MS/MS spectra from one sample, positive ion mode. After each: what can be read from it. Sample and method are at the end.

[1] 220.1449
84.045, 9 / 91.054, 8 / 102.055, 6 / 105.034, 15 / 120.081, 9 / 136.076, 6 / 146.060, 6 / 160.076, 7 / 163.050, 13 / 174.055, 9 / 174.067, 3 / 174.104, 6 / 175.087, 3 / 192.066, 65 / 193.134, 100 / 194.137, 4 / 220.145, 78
Losses from the precursor: HCN to 193.134. Low-mass fragments fit 136.076 C8H10NO+, 120.081 C8H10N+, 91.054 C7H7+, 84.045 C4H6NO+. Retention time: 1.9 min.

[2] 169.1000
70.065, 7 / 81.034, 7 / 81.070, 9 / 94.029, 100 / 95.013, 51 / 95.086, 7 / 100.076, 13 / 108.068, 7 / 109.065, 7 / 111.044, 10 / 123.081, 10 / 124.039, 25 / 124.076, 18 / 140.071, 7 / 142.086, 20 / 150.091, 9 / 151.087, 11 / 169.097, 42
Low-mass fragments fit 95.086 C7H11+, 81.070 C6H9+. Retention time: 0.8 min.

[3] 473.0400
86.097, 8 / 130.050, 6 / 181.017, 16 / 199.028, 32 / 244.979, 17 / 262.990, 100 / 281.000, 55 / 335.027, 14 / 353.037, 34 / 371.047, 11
Low-mass fragments fit 130.050 C5H8NO3+, 86.097 C5H12N+. Retention time: 1.9 min.

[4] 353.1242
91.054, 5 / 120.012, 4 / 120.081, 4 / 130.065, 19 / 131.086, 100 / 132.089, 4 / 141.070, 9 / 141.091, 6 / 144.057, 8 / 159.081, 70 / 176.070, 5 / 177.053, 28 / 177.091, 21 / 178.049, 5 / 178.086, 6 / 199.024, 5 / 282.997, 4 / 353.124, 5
Candidate ion formulas, none certain: C18H17N4O4+ (score 0.54, explains 88%). If right, neutral C18H16N4O4, [M+H]+. Assuming C18H17N4O4+: assigned ions: 178.086 C10H12NO2+, 178.049 C9H8NO3+, 177.091 C11H13O2+, 176.070 C10H10NO2+, 159.081 C11H11O+, 141.070 C11H9+, 131.086 C10H11+, 130.065 C9H8N+, 120.081 C8H10N+, 91.054 C7H7+. Retention time: 1.9 min.

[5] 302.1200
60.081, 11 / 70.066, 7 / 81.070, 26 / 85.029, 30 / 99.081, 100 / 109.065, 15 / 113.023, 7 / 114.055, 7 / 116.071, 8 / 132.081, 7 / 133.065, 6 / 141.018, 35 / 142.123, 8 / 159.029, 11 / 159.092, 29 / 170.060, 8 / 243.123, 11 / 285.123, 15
Candidate ion formulas, none certain: C11H21NNaO7+ (score 0.10, explains 80%). Low-mass fragments fit 142.123 C8H16NO+, 132.081 C9H10N+, 116.071 C5H10NO2+, 114.055 C5H8NO2+, 109.065 C7H9O+, 99.081 C6H11O+, 85.029 C4H5O2+, 81.070 C6H9+, 70.066 C4H8N+, 60.081 C3H10N+. Commonly read as 85.029 (the acylcarnitine marker), though other structures fit. Retention time: 2.1 min.

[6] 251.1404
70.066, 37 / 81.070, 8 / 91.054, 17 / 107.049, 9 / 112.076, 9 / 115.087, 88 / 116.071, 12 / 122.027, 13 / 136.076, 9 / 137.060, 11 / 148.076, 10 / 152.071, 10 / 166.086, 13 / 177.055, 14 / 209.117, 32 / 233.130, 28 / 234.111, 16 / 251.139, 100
Losses from the precursor: H2O to 233.130. Low-mass fragments fit 152.071 C8H10NO2+, 137.060 C8H9O2+, 116.071 C5H10NO2+, 115.087 C5H11N2O+, 112.076 C6H10NO+, 107.049 C7H7O+, 91.054 C7H7+, 81.070 C6H9+, 70.066 C4H8N+. Commonly read as 91.054 (benzyl or tropylium), 70.066 (proline immonium), though other structures fit. Retention time: 1.0 min.

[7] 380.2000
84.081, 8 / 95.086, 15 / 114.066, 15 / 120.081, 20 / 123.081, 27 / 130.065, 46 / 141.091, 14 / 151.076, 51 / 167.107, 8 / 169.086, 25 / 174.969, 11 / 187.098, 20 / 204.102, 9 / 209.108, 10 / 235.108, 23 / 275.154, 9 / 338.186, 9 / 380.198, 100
Candidate ion formulas, none certain: C19H30N3O3S+ (score 0.45, explains 86%). Low-mass fragments fit 141.091 C8H13O2+, 130.065 C9H8N+, 123.081 C8H11O+, 120.081 C8H10N+, 114.066 C4H8N3O+, 95.086 C7H11+, 84.081 C5H10N+. Commonly read as 130.065 (indole methylene), 120.081 (phenylalanine immonium), 84.081 (lysine or pipecolate immonium), though other structures fit. Retention time: 2.1 min.

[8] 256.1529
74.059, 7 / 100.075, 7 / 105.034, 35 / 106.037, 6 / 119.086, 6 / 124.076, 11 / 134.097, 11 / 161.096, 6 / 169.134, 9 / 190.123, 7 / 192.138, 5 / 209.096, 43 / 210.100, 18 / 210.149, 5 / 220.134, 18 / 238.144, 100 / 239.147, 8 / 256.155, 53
Likely formula C13H21NO4 ([M+H]+, ion C13H22NO4+). Retention time: 1.5 min.
Annotated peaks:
- 74.059: C3H8NO+
- 105.034: C7H5O+
- 119.086: C9H11+
- 124.076: C7H10NO+
- 134.097: C9H12N+
- 161.096: C11H13O+ (C2H9NO3 lost)
- 190.123: C12H16NO+ (CH6O3 lost)
- 192.138: C12H18NO+ (CH2O2 + H2O lost)
- 210.149: C12H20NO2+ (CH2O2 lost)
- 220.134: C13H18NO2+ (2 H2O lost)
- 238.144: C13H20NO3+ (H2O lost)
- 256.155: precursor

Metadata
Organism or sample type: Homo sapiens
Acquired on: Q Exactive
This injection: method: C18 positive ESI, Q Exactive; material: urine; clinical group: healthy; extract: methanol
Title: Amerindians UrbanizationGradient
Accession: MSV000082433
